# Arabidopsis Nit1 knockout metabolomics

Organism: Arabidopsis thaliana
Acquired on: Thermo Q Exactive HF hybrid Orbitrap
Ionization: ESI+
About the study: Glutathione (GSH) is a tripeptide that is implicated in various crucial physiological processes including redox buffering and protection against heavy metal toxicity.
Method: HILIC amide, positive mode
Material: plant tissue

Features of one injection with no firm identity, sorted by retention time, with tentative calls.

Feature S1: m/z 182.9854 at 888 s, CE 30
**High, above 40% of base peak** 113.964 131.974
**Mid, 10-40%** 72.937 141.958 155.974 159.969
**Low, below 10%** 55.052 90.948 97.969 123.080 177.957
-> Likely inorganic or metal-containing ion.

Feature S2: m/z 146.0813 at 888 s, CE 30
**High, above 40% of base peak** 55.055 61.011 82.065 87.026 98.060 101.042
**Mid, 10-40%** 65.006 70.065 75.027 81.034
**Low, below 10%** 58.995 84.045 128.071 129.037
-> Composition C6H12NO3+; not identified further. The spectrum may be mixed.

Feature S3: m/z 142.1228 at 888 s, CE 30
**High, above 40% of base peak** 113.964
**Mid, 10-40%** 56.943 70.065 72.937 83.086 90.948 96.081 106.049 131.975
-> Composition C8H16NO+; not identified further. Possibly formed in the source. Some main peaks are unassigned, so the spectrum may be mixed. The spectrum may be mixed.

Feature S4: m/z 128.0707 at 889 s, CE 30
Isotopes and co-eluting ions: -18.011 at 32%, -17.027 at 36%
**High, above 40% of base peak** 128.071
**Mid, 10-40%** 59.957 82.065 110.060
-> Ion C6H10NO2+, likely [M+H]+ of C6H9NO2; structure open.
Fragment ions: 82.065 C5H8N+ (CH2O2 lost) | 110.060 C6H8NO+ (H2O lost) | 128.071 C6H10NO2+ (precursor)

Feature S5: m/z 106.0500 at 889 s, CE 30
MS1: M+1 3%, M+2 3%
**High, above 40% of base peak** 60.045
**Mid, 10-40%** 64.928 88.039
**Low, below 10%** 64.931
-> Tentatively SERINE, NC(CO)C(=O)O (C3H7NO3, [M+H]+). Likely class: Carboxylic acids and derivatives.
Fragment ions: 60.045 C2H6NO+ (CH2O2 lost) | 88.039 C3H6NO2+ (H2O lost)
Candidates for C3H7NO3 [M+H]+, with the chance of each: SERINE, NC(CO)C(=O)O 0.62 | other 0.38

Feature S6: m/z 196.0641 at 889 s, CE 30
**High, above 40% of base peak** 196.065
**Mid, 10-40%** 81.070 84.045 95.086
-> Ion C6H14NO4S+, likely [M+H]+ of C6H13NO4S; structure open. This scan alone may not settle the call. The spectrum may be mixed.
Fragment ions: 81.070 C6H9+ | 84.045 C4H6NO+ | 196.065 C6H14NO4S+ (precursor)
Candidates for C6H13NO4S [M+H]+, with the chance of each: MES, O=S(=O)(O)CCN1CCOCC1 0.10 | other 0.90

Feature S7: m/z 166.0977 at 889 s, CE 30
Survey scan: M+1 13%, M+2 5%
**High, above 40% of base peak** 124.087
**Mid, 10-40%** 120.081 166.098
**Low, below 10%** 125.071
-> Ion C8H12N3O+, likely [M+H]+ of C8H11N3O; structure open.
Fragment ions: 124.087 C6H10N3+ (C2H2O lost) | 125.071 C6H9N2O+ (C2H3N lost) | 166.098 C8H12N3O+ (precursor)

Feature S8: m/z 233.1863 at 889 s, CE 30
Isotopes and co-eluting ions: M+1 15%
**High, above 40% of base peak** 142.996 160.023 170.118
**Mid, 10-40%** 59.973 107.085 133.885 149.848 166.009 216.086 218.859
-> Ion formula probably C11H25N2O3+. Some main peaks are unassigned, so the spectrum may be mixed.

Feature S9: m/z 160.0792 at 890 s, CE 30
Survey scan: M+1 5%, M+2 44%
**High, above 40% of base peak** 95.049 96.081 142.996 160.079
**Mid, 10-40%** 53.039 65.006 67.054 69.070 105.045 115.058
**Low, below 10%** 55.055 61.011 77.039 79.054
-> Tentatively 6-methylsulfinylhexanenitrile, C[S+]([O-])CCCCCC#N (C7H13NOS, [M+H]+).
Fragment ions: 53.039 C4H5+ | 61.011 C2H5S+ (C5H9NO lost) | 65.006 CH5OS+ (C6H9N lost) | 67.054 C5H7+ (C2H7NOS lost) | 69.070 C5H9+ (C2H5NOS lost) | 77.039 C6H5+ (CH9NOS lost) | 79.054 C6H7+ (CH7NOS lost) | 95.049 C6H7O+ (CH7NS lost) | 96.081 C6H10N+ (CH4OS lost) | 115.058 C6H11S+ (CH3NO lost) | 160.079 C7H14NOS+ (precursor)
Candidates for C7H13NOS [M+H]+, with the chance of each: 6-methylsulfinylhexanenitrile, C[S+]([O-])CCCCCC#N 0.52 | 6-(methylthio)hexanenitrile oxide, CSCCCCCC#[N+][O-] 0.07 | other 0.41

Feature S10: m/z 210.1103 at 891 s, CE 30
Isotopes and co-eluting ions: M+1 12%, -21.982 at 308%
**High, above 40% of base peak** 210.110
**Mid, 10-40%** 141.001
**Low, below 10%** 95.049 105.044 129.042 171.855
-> Composition C9H17NNaO3+; not identified further. This ion alone may not settle the call.

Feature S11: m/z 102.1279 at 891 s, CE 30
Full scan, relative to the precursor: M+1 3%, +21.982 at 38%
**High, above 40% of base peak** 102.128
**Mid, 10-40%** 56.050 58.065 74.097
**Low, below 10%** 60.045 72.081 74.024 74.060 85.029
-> Ion C6H16N+, likely [M+H]+ of C6H15N; structure open. Likely class: Organonitrogen compounds.
Fragment ions: 58.065 C3H8N+ (C3H8 lost) | 72.081 C4H10N+ (C2H6 lost) | 74.097 C4H12N+ (C2H4 lost) | 102.128 C6H16N+ (precursor)
Candidates for C6H15N [M+H]+, with the chance of each: Triethylamine, CCN(CC)CC 0.44 | other 0.56

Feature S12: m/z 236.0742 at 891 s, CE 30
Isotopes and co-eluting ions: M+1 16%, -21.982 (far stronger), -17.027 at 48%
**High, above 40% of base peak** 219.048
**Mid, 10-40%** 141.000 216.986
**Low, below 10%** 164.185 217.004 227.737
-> Ion formula probably C12H14NO2S+.
Fragment ions: 141.000 C6H5O2S+ (C6H9N lost) | 219.048 C12H11O2S+ (NH3 lost)

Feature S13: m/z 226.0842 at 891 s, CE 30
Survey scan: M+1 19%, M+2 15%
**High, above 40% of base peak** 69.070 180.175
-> Composition C9H17KNO3+; not identified further. This ion alone may not settle the call.

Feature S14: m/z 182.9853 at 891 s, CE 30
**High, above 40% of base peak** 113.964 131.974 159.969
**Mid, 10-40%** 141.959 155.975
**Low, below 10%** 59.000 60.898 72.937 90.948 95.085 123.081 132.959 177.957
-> Likely inorganic or metal-containing ion.

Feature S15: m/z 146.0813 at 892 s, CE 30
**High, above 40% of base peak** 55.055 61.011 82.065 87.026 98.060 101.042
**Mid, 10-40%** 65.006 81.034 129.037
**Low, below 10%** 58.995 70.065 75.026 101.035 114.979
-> Composition C6H12NO3+; not identified further. The spectrum may be mixed.
